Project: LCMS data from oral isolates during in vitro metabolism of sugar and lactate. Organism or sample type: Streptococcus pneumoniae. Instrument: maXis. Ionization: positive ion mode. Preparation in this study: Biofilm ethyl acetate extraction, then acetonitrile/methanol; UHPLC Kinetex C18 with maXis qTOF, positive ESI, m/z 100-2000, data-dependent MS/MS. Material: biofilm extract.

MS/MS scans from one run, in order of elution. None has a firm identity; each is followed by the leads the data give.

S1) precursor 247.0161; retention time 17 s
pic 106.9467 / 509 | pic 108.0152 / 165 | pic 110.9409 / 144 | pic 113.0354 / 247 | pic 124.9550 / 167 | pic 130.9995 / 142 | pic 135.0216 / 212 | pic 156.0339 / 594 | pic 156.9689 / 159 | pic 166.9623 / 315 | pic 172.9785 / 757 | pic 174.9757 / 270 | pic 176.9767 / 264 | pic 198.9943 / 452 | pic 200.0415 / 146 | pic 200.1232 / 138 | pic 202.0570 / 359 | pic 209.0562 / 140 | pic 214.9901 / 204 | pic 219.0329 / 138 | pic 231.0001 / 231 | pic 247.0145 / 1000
Best ion formula, uncertain: C8H9Cl2N4O+. A better scan would help confirm this. Much of the strong signal is not assigned to this ion.

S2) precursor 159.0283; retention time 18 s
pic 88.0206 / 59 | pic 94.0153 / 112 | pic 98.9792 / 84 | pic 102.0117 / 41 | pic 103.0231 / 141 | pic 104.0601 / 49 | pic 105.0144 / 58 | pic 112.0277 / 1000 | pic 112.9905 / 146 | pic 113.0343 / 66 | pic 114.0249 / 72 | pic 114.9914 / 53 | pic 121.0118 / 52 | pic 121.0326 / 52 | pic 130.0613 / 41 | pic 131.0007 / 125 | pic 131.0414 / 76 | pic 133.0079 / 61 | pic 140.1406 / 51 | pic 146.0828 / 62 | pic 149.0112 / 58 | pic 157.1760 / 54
Best ion formula, uncertain: C5H4N4NaO+. This ion alone may not settle the call. Much of the strong signal is not assigned to this ion.

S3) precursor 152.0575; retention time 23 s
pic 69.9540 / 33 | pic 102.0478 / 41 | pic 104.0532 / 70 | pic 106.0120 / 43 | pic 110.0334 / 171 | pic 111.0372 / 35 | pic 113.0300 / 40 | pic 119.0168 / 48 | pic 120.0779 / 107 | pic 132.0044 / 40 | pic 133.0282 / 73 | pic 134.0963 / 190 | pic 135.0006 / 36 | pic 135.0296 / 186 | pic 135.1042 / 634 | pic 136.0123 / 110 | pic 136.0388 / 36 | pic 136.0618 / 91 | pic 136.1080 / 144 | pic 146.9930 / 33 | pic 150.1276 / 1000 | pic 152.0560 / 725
The ion is C5H6N5O+. Much of the strong signal is not assigned to this ion.

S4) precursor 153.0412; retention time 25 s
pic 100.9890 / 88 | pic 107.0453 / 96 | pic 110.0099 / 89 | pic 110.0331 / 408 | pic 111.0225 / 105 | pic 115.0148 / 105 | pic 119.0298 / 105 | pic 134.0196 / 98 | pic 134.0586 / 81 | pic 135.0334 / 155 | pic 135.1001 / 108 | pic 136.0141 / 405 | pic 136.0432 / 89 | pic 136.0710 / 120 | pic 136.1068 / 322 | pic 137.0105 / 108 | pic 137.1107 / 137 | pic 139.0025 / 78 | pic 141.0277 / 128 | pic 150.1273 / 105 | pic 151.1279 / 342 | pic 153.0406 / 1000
Ion C5H5N4O2+, likely [M+H]+ of C5H4N4O2; structure open.

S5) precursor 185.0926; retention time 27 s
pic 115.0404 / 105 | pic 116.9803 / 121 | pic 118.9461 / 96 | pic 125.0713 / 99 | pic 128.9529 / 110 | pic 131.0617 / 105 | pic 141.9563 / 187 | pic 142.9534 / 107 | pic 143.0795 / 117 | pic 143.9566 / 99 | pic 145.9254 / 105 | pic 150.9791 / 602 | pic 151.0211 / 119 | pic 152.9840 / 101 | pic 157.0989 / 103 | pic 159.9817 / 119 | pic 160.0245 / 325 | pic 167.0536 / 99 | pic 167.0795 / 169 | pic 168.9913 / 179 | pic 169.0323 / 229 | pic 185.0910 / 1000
Best ion formula, uncertain: C8H13N2O3+. A better scan would help confirm this. Much of the strong signal is not assigned to this ion.

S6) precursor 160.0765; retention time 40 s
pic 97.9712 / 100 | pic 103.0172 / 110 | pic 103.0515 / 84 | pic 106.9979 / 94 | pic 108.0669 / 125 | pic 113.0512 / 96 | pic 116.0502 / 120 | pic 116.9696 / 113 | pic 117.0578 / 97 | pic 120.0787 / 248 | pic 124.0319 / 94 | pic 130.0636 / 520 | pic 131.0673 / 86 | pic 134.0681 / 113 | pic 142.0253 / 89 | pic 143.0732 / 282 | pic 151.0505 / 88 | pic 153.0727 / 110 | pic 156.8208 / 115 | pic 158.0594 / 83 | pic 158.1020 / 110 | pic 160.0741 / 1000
Ion C10H10NO+, likely [M+H]+ of C10H9NO; structure open.

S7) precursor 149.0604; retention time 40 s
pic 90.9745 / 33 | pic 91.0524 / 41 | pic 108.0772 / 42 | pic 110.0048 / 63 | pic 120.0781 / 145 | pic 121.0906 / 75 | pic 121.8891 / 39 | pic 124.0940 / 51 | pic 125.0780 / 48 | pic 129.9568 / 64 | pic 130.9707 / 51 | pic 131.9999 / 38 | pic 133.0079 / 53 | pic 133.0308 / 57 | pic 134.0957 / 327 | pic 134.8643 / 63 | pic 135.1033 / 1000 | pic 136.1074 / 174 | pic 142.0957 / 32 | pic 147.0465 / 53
The ion is C9H9O2+. A better scan would help confirm this. Much of the strong signal is not assigned to this ion.

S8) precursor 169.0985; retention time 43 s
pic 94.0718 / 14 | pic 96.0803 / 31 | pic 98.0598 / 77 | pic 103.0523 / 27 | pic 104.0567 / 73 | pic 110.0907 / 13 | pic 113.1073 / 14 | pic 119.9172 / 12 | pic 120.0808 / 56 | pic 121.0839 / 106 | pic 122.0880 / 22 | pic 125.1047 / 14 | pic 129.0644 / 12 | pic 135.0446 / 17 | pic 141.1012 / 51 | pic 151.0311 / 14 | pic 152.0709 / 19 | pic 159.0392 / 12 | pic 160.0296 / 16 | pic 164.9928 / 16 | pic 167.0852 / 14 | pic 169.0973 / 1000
Best ion formula, uncertain: C8H13N2O2+. A better scan would help confirm this.

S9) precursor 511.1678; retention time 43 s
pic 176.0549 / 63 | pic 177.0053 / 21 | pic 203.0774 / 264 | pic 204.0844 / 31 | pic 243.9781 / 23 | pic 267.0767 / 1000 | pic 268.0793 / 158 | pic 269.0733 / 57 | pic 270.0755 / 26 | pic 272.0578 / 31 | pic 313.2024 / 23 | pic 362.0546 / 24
Best ion formula, uncertain: C20H32N4NaO6S2+. Likely class: Carboxylic acids and derivatives.

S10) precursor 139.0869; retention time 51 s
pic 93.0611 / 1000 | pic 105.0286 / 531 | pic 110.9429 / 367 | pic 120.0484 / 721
Best ion formula, uncertain: C7H11N2O+.

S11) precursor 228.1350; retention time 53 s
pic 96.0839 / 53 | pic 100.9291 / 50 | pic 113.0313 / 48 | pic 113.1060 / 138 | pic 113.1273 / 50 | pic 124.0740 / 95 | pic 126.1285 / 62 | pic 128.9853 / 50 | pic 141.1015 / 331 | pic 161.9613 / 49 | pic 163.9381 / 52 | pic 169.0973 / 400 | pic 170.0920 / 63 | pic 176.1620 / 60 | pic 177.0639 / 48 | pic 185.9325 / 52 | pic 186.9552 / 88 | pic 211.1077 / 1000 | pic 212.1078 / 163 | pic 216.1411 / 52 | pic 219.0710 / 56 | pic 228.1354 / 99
Best ion formula, uncertain: C10H18N3O3+.
Ranked candidates for C10H17N3O3 [M+H]+: 0.08 CC(C)CC1NC(=O)C(CC(N)=O)NC1=O | 0.06 Cordycedipeptide A, CCC(C)C1NC(=O)C(CC(N)=O)NC1=O | 0.86 none of these
Peaks: m/z 113.1060 C6H13N2+ loss of C4H5NO3 | m/z 124.0740 C7H10NO+ loss of C3H8N2O2 | m/z 126.1285 C8H16N+ loss of C2H2N2O3 | m/z 141.1015 C7H13N2O+ loss of C3H5NO2 | m/z 169.0973 C8H13N2O2+ loss of C2H5NO | m/z 170.0920 C7H12N3O2+ loss of C3H6O | m/z 211.1077 C10H15N2O3+ loss of NH3 | m/z 228.1354 precursor

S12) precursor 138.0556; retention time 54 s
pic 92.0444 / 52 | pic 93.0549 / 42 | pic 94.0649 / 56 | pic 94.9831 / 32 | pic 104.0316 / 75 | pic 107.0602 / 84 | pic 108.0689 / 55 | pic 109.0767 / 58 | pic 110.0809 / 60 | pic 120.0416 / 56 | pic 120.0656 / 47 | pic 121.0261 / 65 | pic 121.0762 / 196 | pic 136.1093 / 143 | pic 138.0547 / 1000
Best ion formula, uncertain: C7H8NO2+.

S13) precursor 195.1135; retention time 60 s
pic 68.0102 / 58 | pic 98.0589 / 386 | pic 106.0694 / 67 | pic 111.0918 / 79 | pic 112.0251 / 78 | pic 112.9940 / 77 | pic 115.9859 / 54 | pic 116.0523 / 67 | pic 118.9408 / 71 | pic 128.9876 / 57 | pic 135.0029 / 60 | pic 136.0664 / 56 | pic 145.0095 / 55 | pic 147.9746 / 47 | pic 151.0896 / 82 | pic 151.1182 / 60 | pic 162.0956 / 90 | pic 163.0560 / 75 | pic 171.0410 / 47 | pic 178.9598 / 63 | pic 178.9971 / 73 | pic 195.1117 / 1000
Best ion formula, uncertain: C10H15N2O2+. A better scan would help confirm this.

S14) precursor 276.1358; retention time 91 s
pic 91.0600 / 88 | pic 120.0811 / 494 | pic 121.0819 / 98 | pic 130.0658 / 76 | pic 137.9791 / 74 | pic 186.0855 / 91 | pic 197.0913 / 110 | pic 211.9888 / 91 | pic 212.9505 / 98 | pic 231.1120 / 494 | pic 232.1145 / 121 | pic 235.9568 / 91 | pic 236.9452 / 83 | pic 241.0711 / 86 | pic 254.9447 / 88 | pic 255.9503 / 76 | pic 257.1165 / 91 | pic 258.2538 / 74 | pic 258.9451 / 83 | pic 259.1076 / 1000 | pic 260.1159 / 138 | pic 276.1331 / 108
[M+H]+ of C14H17N3O3; a weak lead is Cyclo(S-Phe-S-Gln), NC(=O)CCC1NC(=O)C(Cc2ccccc2)NC1=O or something close to it. Likely class: Carboxylic acids and derivatives.
Ranked candidates for C14H17N3O3 [M+H]+: 0.59 Cyclo(S-Phe-S-Gln), NC(=O)CCC1NC(=O)C(Cc2ccccc2)NC1=O | 0.41 none of these
Peaks: m/z 120.0811 C8H10N+ loss of C6H8N2O3 | m/z 130.0658 C9H8N+ loss of C5H10N2O3 | m/z 186.0855 C7H12N3O3+ loss of C7H6 | m/z 197.0913 C9H13N2O3+ loss of C5H5N | m/z 231.1120 C13H15N2O2+ loss of CH3NO | m/z 259.1076 C14H15N2O3+ loss of NH3 | m/z 276.1331 precursor

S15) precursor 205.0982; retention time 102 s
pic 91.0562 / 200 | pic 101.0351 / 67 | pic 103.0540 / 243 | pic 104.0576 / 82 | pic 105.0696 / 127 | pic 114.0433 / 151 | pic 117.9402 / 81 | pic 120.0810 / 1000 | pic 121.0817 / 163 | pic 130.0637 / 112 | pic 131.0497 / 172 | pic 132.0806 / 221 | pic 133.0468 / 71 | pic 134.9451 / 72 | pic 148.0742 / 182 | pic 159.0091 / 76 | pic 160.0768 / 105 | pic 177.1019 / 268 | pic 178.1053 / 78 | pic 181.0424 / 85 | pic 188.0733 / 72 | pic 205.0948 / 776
Ion C11H13N2O2+, likely [M+H]+ of C11H12N2O2; structure open.
Ranked candidates: 0.10 Glycyl-phenylalanine, NCC(=O)NC(Cc1ccccc1)C(=O)O as [M+H-H2O]+ | 0.06 O=C1CNC(=O)C(Cc2ccccc2)N1 as [M+H]+ | 0.84 none of these
Peaks: m/z 101.0351 C3H5N2O2+ loss of C8H8 | m/z 103.0540 C8H7+ loss of C3H6N2O2 | m/z 105.0696 C8H9+ loss of C3H4N2O2 | m/z 120.0810 C8H10N+ loss of C3H3NO2 | m/z 130.0637 C9H8N+ loss of C2H5NO2 | m/z 131.0497 C9H7O+ loss of C2H6N2O | m/z 132.0806 C9H10N+ loss of C2H3NO2 | m/z 148.0742 C9H10NO+ loss of C2H3NO | m/z 160.0768 C10H10NO+ loss of CH3NO | m/z 177.1019 C10H13N2O+ loss of CO | m/z 205.0948 precursor

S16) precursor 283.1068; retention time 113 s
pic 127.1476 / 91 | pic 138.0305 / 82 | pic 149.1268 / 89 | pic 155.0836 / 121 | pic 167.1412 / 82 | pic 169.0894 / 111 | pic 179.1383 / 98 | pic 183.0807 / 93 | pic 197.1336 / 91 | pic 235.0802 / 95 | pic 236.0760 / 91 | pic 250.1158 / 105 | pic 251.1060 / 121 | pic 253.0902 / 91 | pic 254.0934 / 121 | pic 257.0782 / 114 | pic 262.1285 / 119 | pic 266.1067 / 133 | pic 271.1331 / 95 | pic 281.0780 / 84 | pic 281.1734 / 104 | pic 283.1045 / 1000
The ion is C14H16N2NaO3+. This ion alone may not settle the call.

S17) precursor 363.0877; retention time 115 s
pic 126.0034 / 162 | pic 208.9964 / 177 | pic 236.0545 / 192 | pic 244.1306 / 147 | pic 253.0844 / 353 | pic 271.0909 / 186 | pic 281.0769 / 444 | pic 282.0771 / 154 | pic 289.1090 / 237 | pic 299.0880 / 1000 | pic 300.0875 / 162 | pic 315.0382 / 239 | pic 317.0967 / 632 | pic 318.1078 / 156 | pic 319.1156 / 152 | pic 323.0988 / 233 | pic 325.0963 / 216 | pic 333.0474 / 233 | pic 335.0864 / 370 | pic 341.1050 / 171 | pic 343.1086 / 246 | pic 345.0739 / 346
Best ion formula, uncertain: C21H15O6+. A better scan would help confirm this. Much of the strong signal is not assigned to this ion.

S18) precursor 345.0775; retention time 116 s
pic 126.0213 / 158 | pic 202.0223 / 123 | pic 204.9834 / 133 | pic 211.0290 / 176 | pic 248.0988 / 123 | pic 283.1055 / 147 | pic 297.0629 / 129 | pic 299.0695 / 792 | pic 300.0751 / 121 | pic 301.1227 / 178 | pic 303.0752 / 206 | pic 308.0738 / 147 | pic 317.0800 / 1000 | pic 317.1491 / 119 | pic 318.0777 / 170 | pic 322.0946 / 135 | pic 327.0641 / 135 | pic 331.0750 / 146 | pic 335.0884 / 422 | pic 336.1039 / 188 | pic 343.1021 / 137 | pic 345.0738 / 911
Losses from the precursor: H2O to 327.0641, CO to 317.0800, CH2O2 to 299.0695.

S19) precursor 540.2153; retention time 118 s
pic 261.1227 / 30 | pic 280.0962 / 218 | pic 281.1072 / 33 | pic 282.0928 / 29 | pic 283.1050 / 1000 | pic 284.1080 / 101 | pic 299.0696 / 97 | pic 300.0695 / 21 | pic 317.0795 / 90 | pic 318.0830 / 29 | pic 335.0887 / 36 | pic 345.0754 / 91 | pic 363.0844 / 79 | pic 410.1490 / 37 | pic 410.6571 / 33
Tentative formulas, best first: C31H30N3O6+ (96% of fragment height).

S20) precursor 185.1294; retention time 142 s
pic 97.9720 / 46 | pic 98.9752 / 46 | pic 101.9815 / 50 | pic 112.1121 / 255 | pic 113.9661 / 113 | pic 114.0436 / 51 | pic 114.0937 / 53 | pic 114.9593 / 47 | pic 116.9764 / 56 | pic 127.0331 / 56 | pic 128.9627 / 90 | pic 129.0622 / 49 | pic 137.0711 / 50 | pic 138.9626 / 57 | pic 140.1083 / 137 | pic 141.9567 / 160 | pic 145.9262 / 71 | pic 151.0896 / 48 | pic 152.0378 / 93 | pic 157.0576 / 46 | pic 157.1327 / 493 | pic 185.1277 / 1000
Best ion formula, uncertain: C9H17N2O2+.
Peaks: m/z 112.1121 C7H14N+ loss of C2H3NO2 | m/z 137.0711 C7H9N2O+ loss of C2H8O | m/z 140.1083 C8H14NO+ loss of CH3NO | m/z 157.1327 C8H17N2O+ loss of CO | m/z 185.1277 precursor

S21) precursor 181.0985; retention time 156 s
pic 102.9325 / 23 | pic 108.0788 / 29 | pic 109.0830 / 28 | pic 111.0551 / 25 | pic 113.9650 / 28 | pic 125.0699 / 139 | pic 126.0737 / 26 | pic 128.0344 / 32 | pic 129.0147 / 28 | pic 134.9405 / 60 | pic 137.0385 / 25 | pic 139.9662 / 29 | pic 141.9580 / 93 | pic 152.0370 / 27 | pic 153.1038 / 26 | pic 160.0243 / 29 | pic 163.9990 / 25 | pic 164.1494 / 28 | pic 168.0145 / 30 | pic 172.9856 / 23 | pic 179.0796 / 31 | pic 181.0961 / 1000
Best ion formula, uncertain: C9H13N2O2+. A better scan would help confirm this.

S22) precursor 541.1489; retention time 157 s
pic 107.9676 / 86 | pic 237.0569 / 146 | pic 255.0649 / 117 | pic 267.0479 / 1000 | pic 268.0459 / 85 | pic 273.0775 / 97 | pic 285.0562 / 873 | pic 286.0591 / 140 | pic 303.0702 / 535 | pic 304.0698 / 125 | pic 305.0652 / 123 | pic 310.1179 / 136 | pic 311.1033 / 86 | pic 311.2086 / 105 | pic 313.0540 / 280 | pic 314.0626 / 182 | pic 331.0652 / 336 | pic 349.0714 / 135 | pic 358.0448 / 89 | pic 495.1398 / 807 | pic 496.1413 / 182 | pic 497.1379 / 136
Losses from the precursor: CH2O2 to 495.1398. Tentative formulas, best first: C26H25N2O11+ (97% of fragment height); C23H29N2O11S+ (100% of fragment height).
